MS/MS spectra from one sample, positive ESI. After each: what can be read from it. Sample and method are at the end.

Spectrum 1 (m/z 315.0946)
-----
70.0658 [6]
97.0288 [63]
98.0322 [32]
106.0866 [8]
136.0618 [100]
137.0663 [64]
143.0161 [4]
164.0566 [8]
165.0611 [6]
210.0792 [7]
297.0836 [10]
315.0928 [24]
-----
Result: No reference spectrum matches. No confident formula. Low-mass fragments fit 164.0566 C6H6N5O+, 136.0618 C5H6N5+, 106.0866 C4H12NO2+, 97.0288 C5H5O2+. Possible markers: 136.0618 (protonated adenine). tR 2.1 min.

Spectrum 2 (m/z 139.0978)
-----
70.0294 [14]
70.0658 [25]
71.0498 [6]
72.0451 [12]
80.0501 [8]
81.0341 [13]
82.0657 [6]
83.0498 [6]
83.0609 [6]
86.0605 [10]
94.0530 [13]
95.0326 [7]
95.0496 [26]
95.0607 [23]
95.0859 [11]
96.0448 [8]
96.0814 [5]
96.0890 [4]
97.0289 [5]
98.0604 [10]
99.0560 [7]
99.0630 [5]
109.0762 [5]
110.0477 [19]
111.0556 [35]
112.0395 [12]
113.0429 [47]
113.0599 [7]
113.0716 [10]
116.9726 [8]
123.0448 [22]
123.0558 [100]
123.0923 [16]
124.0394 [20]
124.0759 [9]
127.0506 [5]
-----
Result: Tentative composition C6H11N4+. May be an in-source fragment. Much of the strong signal is not assigned to this ion. tR 2.1 min.

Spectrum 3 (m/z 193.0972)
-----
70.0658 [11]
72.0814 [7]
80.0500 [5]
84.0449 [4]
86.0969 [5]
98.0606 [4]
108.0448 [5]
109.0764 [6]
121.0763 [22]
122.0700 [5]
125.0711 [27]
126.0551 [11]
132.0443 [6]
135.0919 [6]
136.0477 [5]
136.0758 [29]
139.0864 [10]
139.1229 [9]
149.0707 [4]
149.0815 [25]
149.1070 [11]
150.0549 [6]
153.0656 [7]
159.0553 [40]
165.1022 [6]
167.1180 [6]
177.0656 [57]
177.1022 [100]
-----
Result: Likely formula C10H12N2O2 ([M+H]+, ion C10H13N2O2+). (p = 0.79). tR 2.1 min.
Peak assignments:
  70.0658 C4H8N+
  72.0814 C4H10N+
  80.0500 C5H6N+
  84.0449 C4H6NO+
  98.0606 C5H8NO+ loss of C5H5NO
  108.0448 C6H6NO+ loss of C4H7NO
  109.0764 C6H9N2+ loss of C4H4O2
  121.0763 C7H9N2+ loss of C3H4O2
  125.0711 C6H9N2O+ loss of C4H4O
  126.0551 C6H8NO2+ loss of C4H5N
  132.0443 C8H6NO+ loss of C2H7NO
  135.0919 C8H11N2+ loss of C2H2O2
  136.0758 C8H10NO+ loss of C2H3NO
  139.0864 C7H11N2O+ loss of C3H2O
  149.0707 C8H9N2O+ loss of C2H4O
  149.1070 C9H13N2+ loss of CO2
  150.0549 C8H8NO2+ loss of C2H5N
  153.0656 C7H9N2O2+ loss of C3H4
  159.0553 C9H7N2O+ loss of CH6O
  165.1022 C9H13N2O+ loss of CO
  177.0656 C9H9N2O2+ loss of CH4

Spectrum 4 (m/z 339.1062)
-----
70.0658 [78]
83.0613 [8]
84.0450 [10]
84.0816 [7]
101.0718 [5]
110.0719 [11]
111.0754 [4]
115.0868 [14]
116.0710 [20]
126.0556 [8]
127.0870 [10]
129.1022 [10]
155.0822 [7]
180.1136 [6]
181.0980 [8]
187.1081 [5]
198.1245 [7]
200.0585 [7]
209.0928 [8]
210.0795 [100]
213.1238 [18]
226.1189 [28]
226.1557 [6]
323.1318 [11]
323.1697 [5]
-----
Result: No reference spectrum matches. No confident formula. Low-mass fragments fit 129.1022 C6H13N2O+, 127.0870 C6H11N2O+, 126.0556 C6H8NO2+, 116.0710 C5H10NO2+, 115.0868 C5H11N2O+, 110.0719 C5H8N3+, 84.0450 C4H6NO+. tR 2.2 min.

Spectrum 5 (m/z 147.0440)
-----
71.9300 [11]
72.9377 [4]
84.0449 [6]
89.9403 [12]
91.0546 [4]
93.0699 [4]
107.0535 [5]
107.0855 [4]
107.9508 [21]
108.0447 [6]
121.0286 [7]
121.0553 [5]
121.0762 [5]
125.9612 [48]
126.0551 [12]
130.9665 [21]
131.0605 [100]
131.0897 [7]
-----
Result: The ion is C9H7O2+. This scan alone may not settle the call. Much of the strong signal is not assigned to this ion. tR 2.1 min.

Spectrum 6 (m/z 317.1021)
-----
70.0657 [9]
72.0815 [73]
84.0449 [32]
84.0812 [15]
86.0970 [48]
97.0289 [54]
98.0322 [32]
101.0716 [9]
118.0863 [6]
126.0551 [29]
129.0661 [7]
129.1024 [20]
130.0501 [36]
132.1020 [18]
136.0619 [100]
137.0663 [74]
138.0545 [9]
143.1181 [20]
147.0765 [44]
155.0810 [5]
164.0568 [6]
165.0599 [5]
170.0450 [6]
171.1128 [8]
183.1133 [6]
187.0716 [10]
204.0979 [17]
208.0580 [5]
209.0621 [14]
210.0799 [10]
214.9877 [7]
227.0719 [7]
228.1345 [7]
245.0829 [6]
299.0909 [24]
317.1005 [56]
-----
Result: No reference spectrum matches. No confident formula. Mass differences fit H2O to 299.0909. Low-mass fragments fit 171.1128 C8H15N2O2+, 170.0450 C7H8NO4+, 164.0568 C6H6N5O+, 147.0765 C5H11N2O3+, 143.1181 C7H15N2O+, 136.0619 C5H6N5+, 132.1020 C6H14NO2+, 130.0501 C5H8NO3+, 129.1024 C6H13N2O+, 129.0661 C5H9N2O2+, 126.0551 C6H8NO2+, 118.0863 C5H12NO2+, 101.0716 C4H9N2O+, 97.0289 C5H5O2+, 86.0970 C5H12N+, 84.0812 C5H10N+, 84.0449 C4H6NO+, 70.0657 C4H8N+. Possible markers: 136.0619 (protonated adenine), 86.0970 (leucine or isoleucine immonium), 84.0812 (lysine or pipecolate immonium). tR 2.2 min.

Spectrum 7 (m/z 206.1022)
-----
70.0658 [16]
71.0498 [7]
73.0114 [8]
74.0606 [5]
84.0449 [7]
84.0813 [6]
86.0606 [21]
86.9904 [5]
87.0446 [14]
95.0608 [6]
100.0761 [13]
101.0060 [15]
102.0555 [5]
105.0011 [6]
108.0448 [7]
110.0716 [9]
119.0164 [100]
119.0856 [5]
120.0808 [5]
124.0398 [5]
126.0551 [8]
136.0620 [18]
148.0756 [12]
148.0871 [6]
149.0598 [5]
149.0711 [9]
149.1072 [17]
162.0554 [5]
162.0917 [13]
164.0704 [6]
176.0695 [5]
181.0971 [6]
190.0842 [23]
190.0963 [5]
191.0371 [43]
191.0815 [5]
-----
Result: Tentative composition C8H16NO5+. This ion alone may not settle the call. Much of the strong signal is not assigned to this ion. tR 2.2 min.

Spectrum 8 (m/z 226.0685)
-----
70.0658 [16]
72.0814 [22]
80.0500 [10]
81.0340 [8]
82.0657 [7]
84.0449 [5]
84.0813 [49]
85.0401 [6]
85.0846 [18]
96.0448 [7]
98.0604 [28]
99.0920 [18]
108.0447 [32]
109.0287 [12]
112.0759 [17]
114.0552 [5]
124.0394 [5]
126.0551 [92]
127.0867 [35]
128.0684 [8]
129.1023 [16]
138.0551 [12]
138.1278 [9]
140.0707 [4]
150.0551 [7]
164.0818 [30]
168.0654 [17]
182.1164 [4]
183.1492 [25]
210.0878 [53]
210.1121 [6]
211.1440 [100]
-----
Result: Likely formula C8H13NO5 ([M+Na]+, ion C8H13NNaO5+). This ion alone may not settle the call. (p = 0.76). tR 2.1 min.
Peak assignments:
  70.0658 C4H8N+
  72.0814 C4H10N+
  80.0500 C5H6N+
  81.0340 C5H5O+
  82.0657 C5H8N+
  84.0449 C4H6NO+
  84.0813 C5H10N+
  96.0448 C5H6NO+
  98.0604 C5H8NO+
  108.0447 C6H6NO+
  109.0287 C6H5O2+
  112.0759 C6H10NO+
  114.0552 C5H8NO2+
  124.0394 C6H6NO2+
  126.0551 C6H8NO2+
  128.0684 C4H11NNaO2+ loss of C4H2O3
  138.0551 C7H8NO2+ loss of CH5NaO3
  140.0707 C7H10NO2+ loss of CH3NaO3
  150.0551 C8H8NO2+ loss of H5NaO3
  168.0654 C8H10NO3+ loss of H3NaO2

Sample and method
Mass spectrometer: Q Exactive
Study design: Streptomyces sp. 11-1-2, a potato scab pathogen, was cultured on two nutrient-rich agar media to profile its specialized metabolites, including the phytotoxins nigericin and geldanamycin. Extracts from strain cultures were compared with medium-only controls.
Preparation in this study: Agar plate cultures extracted with ethyl acetate, dried, redissolved in methanol; Vanquish UHPLC, C18 column, water/acetonitrile with formic acid gradient, Q Exactive Orbitrap, mixed polarity mode.
Sample: medium: modified maltose-yeast extract-malt extract agar; run type: medium control
Data set: Metabolomics of plant pathogen Streptomyces sp. 11-1-2
Repository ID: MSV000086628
